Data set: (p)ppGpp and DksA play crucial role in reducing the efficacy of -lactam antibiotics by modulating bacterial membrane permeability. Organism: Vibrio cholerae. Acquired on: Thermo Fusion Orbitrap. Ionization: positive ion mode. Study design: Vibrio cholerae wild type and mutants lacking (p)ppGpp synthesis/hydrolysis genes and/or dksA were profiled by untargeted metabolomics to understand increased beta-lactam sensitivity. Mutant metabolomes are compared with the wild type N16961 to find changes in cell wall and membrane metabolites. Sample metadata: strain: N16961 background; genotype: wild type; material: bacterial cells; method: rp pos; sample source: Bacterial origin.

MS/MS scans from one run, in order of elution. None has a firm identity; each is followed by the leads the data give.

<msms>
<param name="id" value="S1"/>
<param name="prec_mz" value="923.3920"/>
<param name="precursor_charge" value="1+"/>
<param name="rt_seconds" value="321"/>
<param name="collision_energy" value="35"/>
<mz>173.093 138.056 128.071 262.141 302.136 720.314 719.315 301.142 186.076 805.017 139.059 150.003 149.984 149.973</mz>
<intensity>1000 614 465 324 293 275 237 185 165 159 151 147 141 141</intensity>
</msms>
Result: Tentatively (NAG)(anNAM)-AemA, CC(=O)NC1C(OC2C3COC(O3)C(NC(C)=O)C2OC(C)C(=O)NC(C)C(=O)NC(CCC(=O)NC(CCCC(N)C(=O)O)C(=O)NC(C)C(=O)O)C(=O)O)OC(CO)C(O)C1O or a related isomer (C37H59N7O20, [M+H]+). The selected precursor is its M+1 isotope peak.

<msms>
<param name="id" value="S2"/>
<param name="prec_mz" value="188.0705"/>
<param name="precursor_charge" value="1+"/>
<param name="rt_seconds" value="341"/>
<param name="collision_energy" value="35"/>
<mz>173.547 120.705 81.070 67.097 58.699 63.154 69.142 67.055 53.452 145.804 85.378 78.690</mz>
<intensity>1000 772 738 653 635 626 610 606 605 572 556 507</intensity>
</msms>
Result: Ion formula probably C11H10NO2+. This scan alone may not settle the call. Some main peaks are unassigned, so the spectrum may be mixed.

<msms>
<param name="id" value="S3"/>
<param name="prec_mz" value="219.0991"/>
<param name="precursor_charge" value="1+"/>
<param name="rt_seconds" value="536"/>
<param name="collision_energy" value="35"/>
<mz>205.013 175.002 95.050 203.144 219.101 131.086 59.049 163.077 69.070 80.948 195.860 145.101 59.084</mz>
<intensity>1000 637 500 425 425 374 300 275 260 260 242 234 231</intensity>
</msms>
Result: Small ions: 95.050 C6H7O+, 69.070 C5H9+, 59.049 C3H7O+. No formula scored well. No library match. The spectrum may be mixed.

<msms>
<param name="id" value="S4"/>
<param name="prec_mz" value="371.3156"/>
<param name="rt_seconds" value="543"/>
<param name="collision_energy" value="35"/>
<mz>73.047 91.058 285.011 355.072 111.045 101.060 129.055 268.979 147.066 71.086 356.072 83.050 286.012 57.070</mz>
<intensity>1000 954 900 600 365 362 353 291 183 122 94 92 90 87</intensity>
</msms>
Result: Composition C22H43O4+; not identified further. Some main peaks are unassigned, so the spectrum may be mixed. The spectrum may be mixed.

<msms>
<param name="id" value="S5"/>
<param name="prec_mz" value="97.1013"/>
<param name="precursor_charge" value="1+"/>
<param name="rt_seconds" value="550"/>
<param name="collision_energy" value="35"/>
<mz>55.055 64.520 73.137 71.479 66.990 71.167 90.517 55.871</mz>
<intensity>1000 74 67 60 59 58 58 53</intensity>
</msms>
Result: Ion formula probably C7H13+. May be an in-source fragment.
Assigned peaks: m/z 55.055 C4H7+ loss of C3H6

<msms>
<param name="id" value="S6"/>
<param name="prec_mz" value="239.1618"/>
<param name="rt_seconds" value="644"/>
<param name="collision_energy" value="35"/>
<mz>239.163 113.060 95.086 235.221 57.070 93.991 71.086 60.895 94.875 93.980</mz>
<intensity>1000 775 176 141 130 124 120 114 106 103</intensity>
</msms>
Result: Tentatively 12-Hydroxy lauric acid, O=C(O)CCCCCCCCCCCO or a related isomer (C12H24O3, [M+Na]+). The spectrum may be mixed.
Assigned peaks: m/z 57.070 C4H9+ | m/z 71.086 C5H11+ | m/z 95.086 C7H11+ | m/z 113.060 C6H9O2+ | m/z 239.163 C12H24NaO3+ (precursor)

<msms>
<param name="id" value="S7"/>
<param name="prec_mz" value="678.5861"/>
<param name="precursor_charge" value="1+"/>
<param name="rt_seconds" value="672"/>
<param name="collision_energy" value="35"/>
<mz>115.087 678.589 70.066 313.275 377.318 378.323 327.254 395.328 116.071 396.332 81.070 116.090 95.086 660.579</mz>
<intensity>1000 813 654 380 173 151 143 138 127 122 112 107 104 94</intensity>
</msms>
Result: Tentatively CCCC=CCC=CCCCCCCCC(=O)OC(CCCCCCCCCCC)CCCCCCCC(=O)NC(CCCN)C(=O)O or a related isomer (C41H76N2O5, [M+H]+). The selected precursor is its M+1 isotope peak.

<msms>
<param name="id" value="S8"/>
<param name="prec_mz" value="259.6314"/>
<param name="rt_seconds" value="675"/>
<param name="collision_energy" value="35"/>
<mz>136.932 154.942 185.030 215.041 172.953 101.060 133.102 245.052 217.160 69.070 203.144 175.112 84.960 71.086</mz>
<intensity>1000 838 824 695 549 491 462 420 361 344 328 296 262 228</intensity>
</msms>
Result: No formula scored well. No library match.

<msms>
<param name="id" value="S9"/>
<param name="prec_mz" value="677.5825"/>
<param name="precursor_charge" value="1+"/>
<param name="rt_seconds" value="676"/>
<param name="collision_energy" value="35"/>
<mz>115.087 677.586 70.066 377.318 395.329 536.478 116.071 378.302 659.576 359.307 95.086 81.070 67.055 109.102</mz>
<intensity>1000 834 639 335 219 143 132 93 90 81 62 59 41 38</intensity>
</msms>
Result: Tentatively CCCCCCCCC=CCCCCCCCC(=O)OC(C=CCCCCCCCC)CCCCCCC(=O)NC(CCCN)C(=O)O or a related isomer (C41H76N2O5, [M+H]+).
Assigned peaks: m/z 67.055 C5H7+ | m/z 70.066 C4H8N+ | m/z 81.070 C6H9+ | m/z 95.086 C7H11+ | m/z 115.087 C5H11N2O+ | m/z 116.071 C5H10NO2+ | m/z 359.307 C23H39N2O+ | m/z 377.318 C23H41N2O2+ | m/z 378.302 C23H40NO3+ | m/z 395.329 C23H43N2O3+ | m/z 659.576 C41H75N2O4+ loss of H2O | m/z 677.586 C41H77N2O5+ (precursor)
Structure candidates for C41H76N2O5 [M+H]+, most likely first: CCCCCCCCC=CCCCCCCCC(=O)OC(C=CCCCCCCCC)CCCCCCC(=O)NC(CCCN)C(=O)O (33%) | something else (67%)

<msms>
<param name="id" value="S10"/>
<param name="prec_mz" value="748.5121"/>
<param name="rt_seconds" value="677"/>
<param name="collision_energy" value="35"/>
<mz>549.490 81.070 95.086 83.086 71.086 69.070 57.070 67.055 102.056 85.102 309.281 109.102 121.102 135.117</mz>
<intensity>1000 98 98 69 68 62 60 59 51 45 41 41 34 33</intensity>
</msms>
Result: Tentative formulas, best first: C39H75NO10P+ (score 0.77, explains 100%). If right, neutral C39H74NO10P, [M+H]+. If C39H75NO10P+: assigned ions: 549.490 C35H65O4+, 309.281 C20H37O2+, 109.102 C8H13+, 102.056 C4H8NO2+, 95.086 C7H11+, 85.102 C6H13+, 83.086 C6H11+, 81.070 C6H9+, 71.086 C5H11+, 69.070 C5H9+, 67.055 C5H7+, 57.070 C4H9+. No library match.

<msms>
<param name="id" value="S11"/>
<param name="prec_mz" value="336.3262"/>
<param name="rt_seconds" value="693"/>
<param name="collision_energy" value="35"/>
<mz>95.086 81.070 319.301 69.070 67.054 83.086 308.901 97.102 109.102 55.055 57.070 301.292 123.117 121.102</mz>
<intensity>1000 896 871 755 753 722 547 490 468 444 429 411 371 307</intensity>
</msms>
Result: A weak lead: FA 22:2 amide, C22H41NO, [M+H]+.
Assigned peaks: m/z 55.055 C4H7+ | m/z 57.070 C4H9+ | m/z 67.054 C5H7+ | m/z 69.070 C5H9+ | m/z 81.070 C6H9+ | m/z 83.086 C6H11+ | m/z 95.086 C7H11+ | m/z 97.102 C7H13+ | m/z 109.102 C8H13+ | m/z 121.102 C9H13+ | m/z 123.117 C9H15+ | m/z 301.292 C22H37+ loss of H2O + NH3 | m/z 319.301 C22H39O+ loss of NH3

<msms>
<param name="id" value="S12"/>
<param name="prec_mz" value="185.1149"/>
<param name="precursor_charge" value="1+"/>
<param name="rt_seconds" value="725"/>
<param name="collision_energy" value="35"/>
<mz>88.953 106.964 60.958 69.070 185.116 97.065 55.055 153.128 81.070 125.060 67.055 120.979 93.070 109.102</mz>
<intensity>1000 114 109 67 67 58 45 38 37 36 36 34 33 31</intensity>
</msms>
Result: No formula scored well. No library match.

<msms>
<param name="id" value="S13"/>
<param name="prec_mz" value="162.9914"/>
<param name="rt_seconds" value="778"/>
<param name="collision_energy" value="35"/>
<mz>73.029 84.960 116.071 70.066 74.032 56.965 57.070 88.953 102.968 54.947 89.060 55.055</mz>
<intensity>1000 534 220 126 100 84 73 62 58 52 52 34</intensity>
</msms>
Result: No formula scored well. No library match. The spectrum may be mixed.
